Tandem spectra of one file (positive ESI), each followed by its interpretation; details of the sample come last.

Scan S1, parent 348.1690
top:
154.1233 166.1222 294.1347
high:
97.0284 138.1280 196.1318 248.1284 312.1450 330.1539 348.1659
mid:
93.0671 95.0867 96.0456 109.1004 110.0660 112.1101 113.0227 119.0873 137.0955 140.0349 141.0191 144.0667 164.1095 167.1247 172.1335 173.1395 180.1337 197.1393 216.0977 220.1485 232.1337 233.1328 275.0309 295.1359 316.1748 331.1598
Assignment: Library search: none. Formula: undetermined. Mass differences fit H2O to 330.1539. By mass alone: 166.1222 C10H16NO+, 137.0955 C9H13O+, 113.0227 C5H5O3+, 109.1004 C8H13+, 97.0284 C5H5O2+. RT 76 s.

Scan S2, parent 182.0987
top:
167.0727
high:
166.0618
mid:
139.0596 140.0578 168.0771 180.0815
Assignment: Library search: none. Ranked ion formulas (unconfirmed): C13H12N+ (42% of fragment height). RT 145 s.

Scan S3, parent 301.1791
top:
154.1227 [C9H16NO+]
high:
84.0447 [C4H6NO+] 119.0855 [C9H11+] 137.0980
mid:
84.0800 [C5H10N+] 84.9607 93.0696 [C7H9+] 95.0847 [C7H11+] 118.0657 121.0675 122.1002 129.1028 130.0498 [C5H8NO3+] 142.0873 155.1267 157.0991 265.1506
Assignment: Ion formula probably C14H25N2O5+. (p = 0.75). RT 165 s.

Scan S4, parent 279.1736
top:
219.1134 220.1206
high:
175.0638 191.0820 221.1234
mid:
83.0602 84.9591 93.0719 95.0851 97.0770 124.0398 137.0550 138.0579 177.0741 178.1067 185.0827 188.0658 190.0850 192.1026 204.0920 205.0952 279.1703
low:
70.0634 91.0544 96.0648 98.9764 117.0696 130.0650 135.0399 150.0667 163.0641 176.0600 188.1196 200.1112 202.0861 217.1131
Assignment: Ion formula probably C15H23N2O3+. RT 150 s.

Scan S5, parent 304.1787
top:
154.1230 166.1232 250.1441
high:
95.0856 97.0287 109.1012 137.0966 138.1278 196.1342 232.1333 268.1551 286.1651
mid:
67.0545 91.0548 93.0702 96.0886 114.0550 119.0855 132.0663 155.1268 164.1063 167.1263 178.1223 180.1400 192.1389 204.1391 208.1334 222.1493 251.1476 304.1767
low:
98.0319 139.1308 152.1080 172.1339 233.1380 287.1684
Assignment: Ion formula probably C14H26NO6+. This scan alone may not settle the call. RT 88 s.

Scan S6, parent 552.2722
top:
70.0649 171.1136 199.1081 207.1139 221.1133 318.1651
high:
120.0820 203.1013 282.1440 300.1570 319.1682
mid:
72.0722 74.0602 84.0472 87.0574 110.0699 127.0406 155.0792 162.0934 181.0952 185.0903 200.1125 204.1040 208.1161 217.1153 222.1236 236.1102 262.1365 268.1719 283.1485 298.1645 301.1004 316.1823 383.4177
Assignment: Likely formula C25H37N5O9 ([M+H]+, ion C25H38N5O9+). RT 161 s.

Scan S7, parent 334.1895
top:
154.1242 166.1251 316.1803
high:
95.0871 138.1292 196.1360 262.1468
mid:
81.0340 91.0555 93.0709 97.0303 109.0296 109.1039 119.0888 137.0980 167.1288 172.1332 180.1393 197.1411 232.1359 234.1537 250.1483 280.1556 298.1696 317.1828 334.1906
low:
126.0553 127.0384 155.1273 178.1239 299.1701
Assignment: Ion formula probably C15H28NO7+. The call may need more than this one scan. Some main peaks are unassigned, so the spectrum may be mixed. RT 58 s.

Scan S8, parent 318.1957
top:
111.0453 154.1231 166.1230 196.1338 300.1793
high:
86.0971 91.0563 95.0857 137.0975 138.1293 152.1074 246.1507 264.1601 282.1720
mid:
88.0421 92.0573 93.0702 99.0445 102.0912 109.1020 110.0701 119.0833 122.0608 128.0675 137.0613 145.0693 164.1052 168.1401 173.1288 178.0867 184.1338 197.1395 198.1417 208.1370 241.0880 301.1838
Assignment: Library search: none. Formula: undetermined. Mass differences fit 3 H2O to 264.1601, C6H12O6 to 138.1293. By mass alone: 110.0701 C5H8N3+, 102.0912 C5H12NO+, 95.0857 C7H11+. RT 149 s.

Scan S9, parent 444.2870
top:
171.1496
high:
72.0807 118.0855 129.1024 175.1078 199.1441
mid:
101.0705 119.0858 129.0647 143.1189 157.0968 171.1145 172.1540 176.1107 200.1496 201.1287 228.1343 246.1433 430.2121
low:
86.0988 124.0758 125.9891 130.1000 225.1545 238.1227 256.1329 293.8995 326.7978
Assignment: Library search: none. Formula: undetermined. By mass alone: 129.0647 C5H9N2O2+, 118.0855 C5H12NO2+, 72.0807 C4H10N+. RT 153 s.

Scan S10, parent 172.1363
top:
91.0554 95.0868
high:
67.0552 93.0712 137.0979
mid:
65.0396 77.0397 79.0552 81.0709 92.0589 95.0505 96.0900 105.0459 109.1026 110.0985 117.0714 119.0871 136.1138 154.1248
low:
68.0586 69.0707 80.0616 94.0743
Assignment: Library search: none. Formula: undetermined. Mass differences fit H2O + NH3 to 137.0979, C3H9NO2 to 81.0709. RT 50 s.

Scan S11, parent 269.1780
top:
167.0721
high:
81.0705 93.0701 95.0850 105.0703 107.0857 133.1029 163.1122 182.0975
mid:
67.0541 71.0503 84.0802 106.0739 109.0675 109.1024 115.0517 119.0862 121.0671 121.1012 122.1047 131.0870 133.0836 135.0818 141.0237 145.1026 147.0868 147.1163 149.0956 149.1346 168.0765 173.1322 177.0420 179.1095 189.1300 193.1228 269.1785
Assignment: Ion formula probably C15H25O4+. This scan alone may not settle the call. RT 164 s.

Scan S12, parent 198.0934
top:
183.0679 [C12H9NO+•]
high:
154.0653
mid:
155.0714 182.0603 184.0753 [C12H10NO+ (loss of CH2)] 196.0795
Assignment: Ion formula probably C13H12NO+. The call may need more than this one scan. (p = 0.84). RT 29 s.

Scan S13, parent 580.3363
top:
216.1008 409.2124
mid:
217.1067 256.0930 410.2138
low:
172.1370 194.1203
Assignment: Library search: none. Ranked ion formulas (unconfirmed): C31H50NO7S+ (94% of fragment height). The first would be C31H49NO7S as [M+H]+. RT 56 s.

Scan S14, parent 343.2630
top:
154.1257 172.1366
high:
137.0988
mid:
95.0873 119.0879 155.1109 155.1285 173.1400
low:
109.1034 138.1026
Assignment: Ion formula probably C18H35N2O4+. The call may need more than this one scan. Some main peaks are unassigned, so the spectrum may be mixed. RT 52 s.

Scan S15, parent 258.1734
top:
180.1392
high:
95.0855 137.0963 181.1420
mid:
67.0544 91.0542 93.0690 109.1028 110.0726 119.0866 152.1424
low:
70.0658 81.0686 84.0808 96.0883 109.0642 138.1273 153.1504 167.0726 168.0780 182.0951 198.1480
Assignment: Ion formula probably C13H24NO4+. The call may need more than this one scan. RT 167 s.

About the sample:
Sample origin: Homo sapiens
Instrument: maXis
Study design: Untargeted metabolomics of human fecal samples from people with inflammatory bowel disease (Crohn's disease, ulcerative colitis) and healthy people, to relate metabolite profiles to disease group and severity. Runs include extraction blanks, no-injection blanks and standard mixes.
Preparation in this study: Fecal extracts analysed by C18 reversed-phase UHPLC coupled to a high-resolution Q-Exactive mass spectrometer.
Material: feces
Clinical group: Crohn's disease
Title: IBD Severity Part 2 Human Samples
